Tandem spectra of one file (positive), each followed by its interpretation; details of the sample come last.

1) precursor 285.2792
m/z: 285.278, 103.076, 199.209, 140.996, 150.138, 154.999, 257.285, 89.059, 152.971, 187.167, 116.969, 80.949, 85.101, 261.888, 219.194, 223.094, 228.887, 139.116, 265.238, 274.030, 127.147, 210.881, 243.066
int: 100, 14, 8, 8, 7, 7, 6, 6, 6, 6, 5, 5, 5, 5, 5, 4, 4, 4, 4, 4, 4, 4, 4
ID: Likely formula C18H36O2 ([M+H]+, ion C18H37O2+). Observed at 11.1 min.

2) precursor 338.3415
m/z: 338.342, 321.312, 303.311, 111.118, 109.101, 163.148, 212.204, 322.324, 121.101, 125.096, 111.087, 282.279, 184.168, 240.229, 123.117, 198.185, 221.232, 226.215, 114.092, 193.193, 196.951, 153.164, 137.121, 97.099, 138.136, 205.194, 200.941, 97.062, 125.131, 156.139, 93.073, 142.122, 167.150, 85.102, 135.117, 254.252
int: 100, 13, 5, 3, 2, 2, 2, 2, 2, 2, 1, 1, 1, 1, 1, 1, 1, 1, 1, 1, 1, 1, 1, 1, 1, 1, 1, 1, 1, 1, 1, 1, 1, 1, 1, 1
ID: Probably FA 22:1 amide, C22H43NO, as [M+H]+. (p = 0.77). Observed at 11.4 min.
Fragment ions: 85.102 C6H13+ | 109.101 C8H13+ | 114.092 C6H12NO+ | 121.101 C9H13+ | 123.117 C9H15+ | 125.096 C8H13O+ | 125.131 C9H17+ | 135.117 C10H15+ | 142.122 C8H16NO+ | 153.164 C11H21+ | 156.139 C9H18NO+ | 163.148 C12H19+ | 184.168 C11H22NO+ | 193.193 C14H25+ | 198.185 C12H24NO+ | 226.215 C14H28NO+ | 240.229 C15H30NO+ | 282.279 C18H36NO+ | 321.312 C22H41O+ | 338.342 precursor

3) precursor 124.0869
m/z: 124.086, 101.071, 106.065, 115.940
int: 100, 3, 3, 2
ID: Ion formula probably C6H10N3+. Observed at 11.7 min.

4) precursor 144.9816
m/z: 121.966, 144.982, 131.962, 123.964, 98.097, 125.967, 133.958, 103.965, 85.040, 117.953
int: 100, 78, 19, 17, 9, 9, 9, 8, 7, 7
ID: Reads as inorganic or metal-containing ion. (p = 0.80). Observed at 11.7 min.

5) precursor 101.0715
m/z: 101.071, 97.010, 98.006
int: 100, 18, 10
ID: Ion formula probably C4H9N2O+. This scan alone may not settle the call. Observed at 12.3 min.

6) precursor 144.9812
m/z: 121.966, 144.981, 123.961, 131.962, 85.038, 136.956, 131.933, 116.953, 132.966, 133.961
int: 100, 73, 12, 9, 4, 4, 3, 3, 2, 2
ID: Reads as inorganic or metal-containing ion. (p = 0.80). Observed at 12.4 min.

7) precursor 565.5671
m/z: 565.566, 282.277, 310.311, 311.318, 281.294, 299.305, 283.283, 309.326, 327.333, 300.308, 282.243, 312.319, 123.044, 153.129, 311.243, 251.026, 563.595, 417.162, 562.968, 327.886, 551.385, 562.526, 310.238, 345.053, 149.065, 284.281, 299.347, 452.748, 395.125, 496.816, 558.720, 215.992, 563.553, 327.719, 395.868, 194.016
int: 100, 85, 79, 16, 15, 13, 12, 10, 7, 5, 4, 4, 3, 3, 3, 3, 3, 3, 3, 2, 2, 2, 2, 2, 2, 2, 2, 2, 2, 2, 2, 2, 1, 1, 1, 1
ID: Likely N-[2-(hexadecanoylamino)ethyl]octadecanamide, CCCCCCCCCCCCCCCCCC(=O)NCCNC(=O)CCCCCCCCCCCCCCC or a close isomer (C36H72N2O2, [M+H]+). (p = 0.72). Observed at 13.1 min.
Chance of each structure for C36H72N2O2 [M+H]+: N-[2-(hexadecanoylamino)ethyl]octadecanamide, CCCCCCCCCCCCCCCCCC(=O)NCCNC(=O)CCCCCCCCCCCCCCC: 0.72 | not listed: 0.28
Fragment ions: 281.294 C18H37N2+ | 282.243 C17H32NO2+ | 282.277 C18H36NO+ | 299.305 C18H39N2O+ | 309.326 C20H41N2+ | 310.311 C20H40NO+ | 327.333 C20H43N2O+ | 565.566 precursor

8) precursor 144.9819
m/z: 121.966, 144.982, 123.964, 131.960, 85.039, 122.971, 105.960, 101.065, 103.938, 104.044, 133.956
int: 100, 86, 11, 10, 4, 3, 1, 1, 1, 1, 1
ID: Reads as inorganic or metal-containing ion. (p = 0.80). Observed at 13.3 min.

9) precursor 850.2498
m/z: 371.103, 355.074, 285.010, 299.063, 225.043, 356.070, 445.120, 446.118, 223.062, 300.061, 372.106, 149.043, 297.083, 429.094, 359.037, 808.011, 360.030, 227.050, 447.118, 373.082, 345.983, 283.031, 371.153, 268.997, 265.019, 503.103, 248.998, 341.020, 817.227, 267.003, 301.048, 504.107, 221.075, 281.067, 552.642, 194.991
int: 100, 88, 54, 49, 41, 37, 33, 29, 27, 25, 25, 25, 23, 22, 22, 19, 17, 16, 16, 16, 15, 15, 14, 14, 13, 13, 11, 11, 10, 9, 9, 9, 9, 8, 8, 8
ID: Reads as siloxane background ion. This scan alone may not settle the call. (p = 0.93). Observed at 13.4 min.

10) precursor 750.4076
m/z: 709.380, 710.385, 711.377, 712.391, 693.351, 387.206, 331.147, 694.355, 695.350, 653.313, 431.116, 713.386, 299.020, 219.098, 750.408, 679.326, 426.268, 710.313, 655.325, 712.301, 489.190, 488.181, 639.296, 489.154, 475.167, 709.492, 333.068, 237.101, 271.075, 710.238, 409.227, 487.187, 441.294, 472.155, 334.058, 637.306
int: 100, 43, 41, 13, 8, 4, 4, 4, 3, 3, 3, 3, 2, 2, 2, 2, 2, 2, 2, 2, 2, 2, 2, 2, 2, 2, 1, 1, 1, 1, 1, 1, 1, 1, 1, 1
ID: Formula candidates: C39H60NO13+ 0.15. Observed at 13.7 min.

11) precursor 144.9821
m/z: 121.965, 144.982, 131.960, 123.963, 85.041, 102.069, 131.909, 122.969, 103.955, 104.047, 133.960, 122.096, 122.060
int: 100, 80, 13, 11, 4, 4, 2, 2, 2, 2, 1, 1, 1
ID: Reads as inorganic or metal-containing ion. (p = 0.80). Observed at 13.8 min.

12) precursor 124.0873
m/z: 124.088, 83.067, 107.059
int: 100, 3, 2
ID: Ion formula C6H10N3+; adduct and structure open. This scan alone may not settle the call. Observed at 14.0 min.

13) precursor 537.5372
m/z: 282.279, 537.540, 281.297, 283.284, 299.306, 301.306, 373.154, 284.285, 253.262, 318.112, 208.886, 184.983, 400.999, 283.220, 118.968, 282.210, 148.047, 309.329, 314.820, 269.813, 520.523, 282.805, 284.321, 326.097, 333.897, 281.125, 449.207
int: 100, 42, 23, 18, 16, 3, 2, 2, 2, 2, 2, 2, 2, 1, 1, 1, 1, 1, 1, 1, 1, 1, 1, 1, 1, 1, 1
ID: [M+H]+ of C34H68N2O2; a weak lead is N-[2-(hexadecanoylamino)ethyl]hexadecanamide, CCCCCCCCCCCCCCCC(=O)NCCNC(=O)CCCCCCCCCCCCCCC or something close to it. (p = 0.67). Observed at 14.3 min.
Chance of each structure for C34H68N2O2 [M+H]+: N-[2-(hexadecanoylamino)ethyl]hexadecanamide, CCCCCCCCCCCCCCCC(=O)NCCNC(=O)CCCCCCCCCCCCCCC: 0.67 | not listed: 0.33
Fragment ions: 281.297 C18H37N2+ | 282.279 C18H36NO+ | 299.306 C18H39N2O+ | 537.540 precursor

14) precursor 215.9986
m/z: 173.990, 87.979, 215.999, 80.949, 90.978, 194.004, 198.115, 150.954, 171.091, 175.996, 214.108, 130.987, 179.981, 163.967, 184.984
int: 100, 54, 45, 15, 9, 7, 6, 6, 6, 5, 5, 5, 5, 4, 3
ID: Reads as inorganic or metal-containing ion. This scan alone may not settle the call. (p = 0.78). Observed at 14.3 min.

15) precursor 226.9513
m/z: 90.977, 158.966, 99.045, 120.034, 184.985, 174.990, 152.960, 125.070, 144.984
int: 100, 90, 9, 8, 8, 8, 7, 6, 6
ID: Reads as inorganic or metal-containing ion. (p = 0.80). Observed at 14.4 min.

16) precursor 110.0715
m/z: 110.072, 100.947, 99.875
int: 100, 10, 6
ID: Ion formula C5H8N3+; adduct and structure open. This scan alone may not settle the call. Observed at 14.5 min.

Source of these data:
Species: Citrus sinensis
Instrument: maXis 4G
Run details: material: leaf; extract: ethanol (100%)
Study: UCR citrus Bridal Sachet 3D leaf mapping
Tags: citrus, orange, HLB, greening, leaf
